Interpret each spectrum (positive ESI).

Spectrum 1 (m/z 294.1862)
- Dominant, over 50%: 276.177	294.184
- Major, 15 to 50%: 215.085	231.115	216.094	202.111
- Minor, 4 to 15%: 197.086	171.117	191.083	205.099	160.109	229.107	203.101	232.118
Tentative composition C20H24NO+. Retention 3.8 min.

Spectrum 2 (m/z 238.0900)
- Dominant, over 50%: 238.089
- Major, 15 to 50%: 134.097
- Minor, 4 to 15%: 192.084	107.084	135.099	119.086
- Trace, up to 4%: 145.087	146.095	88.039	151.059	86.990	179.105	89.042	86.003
Tentative composition C12H16NO2S+. A better scan would help confirm this. Retention 3.8 min.
Peak assignments: 238.089 C12H16NO2S+ precursor; 192.084 C11H14NS+; 151.059 C9H11S+; 134.097 C9H12N+; 119.086 C9H11+; 88.039 C3H6NO2+; 86.990 C3H3OS+

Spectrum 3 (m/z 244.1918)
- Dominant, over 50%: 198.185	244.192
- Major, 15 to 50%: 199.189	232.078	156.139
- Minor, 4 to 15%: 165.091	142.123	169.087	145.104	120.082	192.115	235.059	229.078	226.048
Ion formula C13H26NO3+; adduct and structure open. A better scan would help confirm this. Retention 3.8 min.
Peak assignments: 244.192 C13H26NO3+ precursor; 198.185 C12H24NO+; 156.139 C9H18NO+; 142.123 C8H16NO+; 120.082 C8H10N+

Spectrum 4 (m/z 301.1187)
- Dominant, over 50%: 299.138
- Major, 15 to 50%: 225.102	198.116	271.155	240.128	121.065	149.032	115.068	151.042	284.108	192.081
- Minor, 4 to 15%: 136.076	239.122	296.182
Ion formula C16H17N2O4+; adduct and structure open. A better scan would help confirm this. Some main peaks are unassigned, so the spectrum may be mixed. Retention 3.8 min.

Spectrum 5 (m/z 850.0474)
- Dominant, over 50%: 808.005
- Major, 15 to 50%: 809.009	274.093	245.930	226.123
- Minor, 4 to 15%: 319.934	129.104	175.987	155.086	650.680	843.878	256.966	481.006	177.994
Fragments with one fitting formula: 155.086 C12H11+. Retention 3.8 min.

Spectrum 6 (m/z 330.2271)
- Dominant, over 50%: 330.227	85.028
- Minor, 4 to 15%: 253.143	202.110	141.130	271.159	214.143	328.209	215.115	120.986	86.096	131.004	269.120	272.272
Tentative composition C17H32NO5+. Retention 3.8 min.
Peak assignments: 330.227 C17H32NO5+ precursor; 253.143 C14H21O4+; 214.143 C11H20NO3+; 86.096 C5H12N+; 85.028 C4H5O2+

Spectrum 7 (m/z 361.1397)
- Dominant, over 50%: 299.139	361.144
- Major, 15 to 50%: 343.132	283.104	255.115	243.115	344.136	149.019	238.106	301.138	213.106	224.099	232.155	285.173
Not annotated. Retention 3.8 min.

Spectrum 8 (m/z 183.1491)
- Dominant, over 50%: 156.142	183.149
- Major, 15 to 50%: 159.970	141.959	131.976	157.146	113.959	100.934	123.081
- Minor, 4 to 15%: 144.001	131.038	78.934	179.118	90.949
C10H19N2O+; most likely C10H18N2O as [M+H]+. No structure assigned. Some main peaks are unassigned, so the spectrum may be mixed. Retention 3.9 min.

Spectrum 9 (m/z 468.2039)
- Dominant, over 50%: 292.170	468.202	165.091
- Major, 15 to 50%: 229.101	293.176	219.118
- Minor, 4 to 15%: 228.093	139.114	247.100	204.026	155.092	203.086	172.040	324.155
Ion formula C26H30NO7+; adduct and structure open. A better scan would help confirm this. Retention 3.9 min.
Peak assignments: 468.202 C26H30NO7+ precursor; 292.170 C20H22NO+; 247.100 C17H13NO+•; 229.101 C18H13+; 228.093 C18H12+•; 203.086 C16H11+; 172.040 C10H6NO2+; 165.091 C10H13O2+

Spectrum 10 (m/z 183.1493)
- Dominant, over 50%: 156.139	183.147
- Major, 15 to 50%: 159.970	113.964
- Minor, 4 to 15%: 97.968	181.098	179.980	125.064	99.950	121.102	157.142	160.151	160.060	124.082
Losses from the precursor: HCN to 156.139. Fragments with one fitting formula: 156.139 C9H18NO+, 121.102 C9H13+. Retention 3.9 min.

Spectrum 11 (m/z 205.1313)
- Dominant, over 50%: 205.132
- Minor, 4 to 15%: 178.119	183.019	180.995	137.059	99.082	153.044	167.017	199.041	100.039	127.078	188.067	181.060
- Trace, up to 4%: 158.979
Ion formula C10H18N2NaO+; adduct and structure open. A better scan would help confirm this. Retention 3.9 min.

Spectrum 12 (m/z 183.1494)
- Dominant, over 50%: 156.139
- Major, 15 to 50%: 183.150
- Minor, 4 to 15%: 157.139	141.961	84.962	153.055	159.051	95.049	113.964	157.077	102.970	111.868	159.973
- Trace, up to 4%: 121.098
C10H19N2O+; most likely C10H18N2O as [M+H]+. No structure assigned. A better scan would help confirm this. Retention 3.9 min.
Peak assignments: 183.150 C10H19N2O+ precursor; 156.139 C9H18NO+; 95.049 C6H7O+

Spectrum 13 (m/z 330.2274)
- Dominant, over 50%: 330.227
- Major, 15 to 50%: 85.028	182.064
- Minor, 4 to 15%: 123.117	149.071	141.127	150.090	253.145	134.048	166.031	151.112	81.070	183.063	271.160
Tentative composition C17H32NO5+. Class: Fatty Acyls. Retention 3.9 min.
Peak assignments: 330.227 C17H32NO5+ precursor; 253.145 C14H21O4+; 151.112 C10H15O+; 141.127 C9H17O+; 123.117 C9H15+; 85.028 C4H5O2+; 81.070 C6H9+

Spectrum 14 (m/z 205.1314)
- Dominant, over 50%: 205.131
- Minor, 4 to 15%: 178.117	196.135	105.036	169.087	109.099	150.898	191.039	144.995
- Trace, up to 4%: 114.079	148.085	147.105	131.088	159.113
Ion formula C10H18N2NaO+; adduct and structure open. A better scan would help confirm this. Retention 3.9 min.

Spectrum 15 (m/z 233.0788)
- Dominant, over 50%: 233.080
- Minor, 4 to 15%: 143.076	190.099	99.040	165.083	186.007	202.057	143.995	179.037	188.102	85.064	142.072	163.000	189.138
Tentative composition C11H14NaO4+. Another ion of the same compound would help confirm this. Retention 3.9 min.

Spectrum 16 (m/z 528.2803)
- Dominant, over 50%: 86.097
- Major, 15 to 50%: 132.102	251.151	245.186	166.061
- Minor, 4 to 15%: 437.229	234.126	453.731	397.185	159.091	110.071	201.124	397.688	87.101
Fragments with one fitting formula: 159.091 C10H11N2+, 132.102 C6H14NO2+, 110.071 C5H8N3+, 86.097 C5H12N+. Retention 4.0 min.

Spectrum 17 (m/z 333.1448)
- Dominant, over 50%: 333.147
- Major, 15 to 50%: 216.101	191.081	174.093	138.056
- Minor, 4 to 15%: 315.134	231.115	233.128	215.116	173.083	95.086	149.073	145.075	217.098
Losses from the precursor: H2O to 315.134. Fragments with one fitting formula: 95.086 C7H11+. Retention 4.0 min.

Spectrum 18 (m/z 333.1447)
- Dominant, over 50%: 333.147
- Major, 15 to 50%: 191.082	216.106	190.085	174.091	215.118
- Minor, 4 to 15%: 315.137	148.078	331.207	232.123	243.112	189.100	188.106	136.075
Unassigned. Retention 4.0 min.

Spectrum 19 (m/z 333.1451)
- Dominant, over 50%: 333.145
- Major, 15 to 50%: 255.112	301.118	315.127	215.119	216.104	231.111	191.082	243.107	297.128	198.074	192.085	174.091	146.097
Tentative composition C17H21N2O5+. Retention 4.0 min.

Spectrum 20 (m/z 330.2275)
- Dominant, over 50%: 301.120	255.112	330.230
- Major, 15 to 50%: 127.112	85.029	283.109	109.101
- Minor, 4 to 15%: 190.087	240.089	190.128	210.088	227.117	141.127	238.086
Tentative composition C17H32NO5+. Some main peaks are unassigned, so the spectrum may be mixed. Retention 4.0 min.

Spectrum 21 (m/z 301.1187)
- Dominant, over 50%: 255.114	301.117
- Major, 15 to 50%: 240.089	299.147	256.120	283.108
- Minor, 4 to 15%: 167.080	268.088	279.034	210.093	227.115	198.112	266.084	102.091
Tentative composition C16H17N2O4+. Retention 4.0 min.

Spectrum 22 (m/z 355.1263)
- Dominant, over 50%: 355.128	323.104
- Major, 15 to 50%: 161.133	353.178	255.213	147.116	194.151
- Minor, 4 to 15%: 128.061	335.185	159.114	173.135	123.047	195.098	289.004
Tentative composition C17H20N2NaO5+. A better scan would help confirm this. Retention 4.0 min.

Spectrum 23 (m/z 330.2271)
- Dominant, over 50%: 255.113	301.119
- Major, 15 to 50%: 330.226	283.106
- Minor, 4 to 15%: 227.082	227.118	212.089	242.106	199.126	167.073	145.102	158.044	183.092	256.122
Tentative composition C17H32NO5+. A better scan would help confirm this. Some main peaks are unassigned, so the spectrum may be mixed. Retention 4.0 min.

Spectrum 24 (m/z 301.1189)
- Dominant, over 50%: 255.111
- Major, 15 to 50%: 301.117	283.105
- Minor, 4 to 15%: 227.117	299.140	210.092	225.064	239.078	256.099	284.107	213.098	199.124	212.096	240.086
Tentative composition C16H17N2O4+. Retention 4.1 min.

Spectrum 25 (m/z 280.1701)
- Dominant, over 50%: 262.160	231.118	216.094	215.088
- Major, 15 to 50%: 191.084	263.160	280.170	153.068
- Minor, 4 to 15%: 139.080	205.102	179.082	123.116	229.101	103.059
[M+H]+ of C19H21NO, probably E-10-Hydroxynortriptyline, CNCCC=C1c2ccccc2CC(O)c2ccccc21. Retention 4.1 min.
Chance of each structure for C19H21NO [M+H]+: E-10-Hydroxynortriptyline, CNCCC=C1c2ccccc2CC(O)c2ccccc21: 79%; something else: 21%
Peak assignments: 280.170 C19H22NO+ precursor; 262.160 C19H20N+; 231.118 C18H15+; 216.094 C17H12+•; 205.102 C16H13+

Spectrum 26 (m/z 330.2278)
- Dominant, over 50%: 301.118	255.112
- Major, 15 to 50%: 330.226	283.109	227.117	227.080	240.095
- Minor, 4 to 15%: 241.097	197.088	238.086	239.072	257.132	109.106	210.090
Tentative composition C17H32NO5+. A better scan would help confirm this. Some main peaks are unassigned, so the spectrum may be mixed. Retention 4.1 min.

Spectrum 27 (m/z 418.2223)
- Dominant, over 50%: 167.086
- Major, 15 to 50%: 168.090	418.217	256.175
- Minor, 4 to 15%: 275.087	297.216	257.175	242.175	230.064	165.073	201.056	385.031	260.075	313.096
Tentative composition C23H32NO6+. Retention 4.1 min.
Peak assignments: 257.175 C14H25O4+; 242.175 C13H24NO3+; 201.056 C12H9O3+; 167.086 C13H11+

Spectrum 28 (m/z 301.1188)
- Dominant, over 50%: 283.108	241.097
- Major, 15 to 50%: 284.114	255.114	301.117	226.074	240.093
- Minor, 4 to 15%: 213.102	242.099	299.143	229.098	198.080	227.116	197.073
C16H17N2O4+; most likely C16H16N2O4 as [M+H]+. No structure assigned. Retention 4.1 min.
Peak assignments: 301.117 C16H17N2O4+ precursor; 283.108 C16H15N2O3+; 255.114 C15H15N2O2+; 241.097 C14H13N2O2+; 229.098 C13H13N2O2+; 226.074 C13H10N2O2+•; 213.102 C13H13N2O+

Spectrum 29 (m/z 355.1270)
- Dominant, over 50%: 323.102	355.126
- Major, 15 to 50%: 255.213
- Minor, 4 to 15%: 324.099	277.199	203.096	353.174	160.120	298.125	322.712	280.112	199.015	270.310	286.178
Tentative composition C17H20N2NaO5+. A better scan would help confirm this. Retention 4.1 min.

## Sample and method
Organism: Homo sapiens
MS platform: maXis 4G
Study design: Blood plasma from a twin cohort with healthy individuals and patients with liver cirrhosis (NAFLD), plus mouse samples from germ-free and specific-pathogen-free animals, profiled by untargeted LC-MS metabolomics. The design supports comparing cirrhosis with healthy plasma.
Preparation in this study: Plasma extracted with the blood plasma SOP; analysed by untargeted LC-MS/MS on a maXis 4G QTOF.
Clinical group: healthy
Material: blood plasma
Dataset: Nobel twin study blood plasma
Keywords: blood, serum, twins, NAFLD, Cirrhosis
Repository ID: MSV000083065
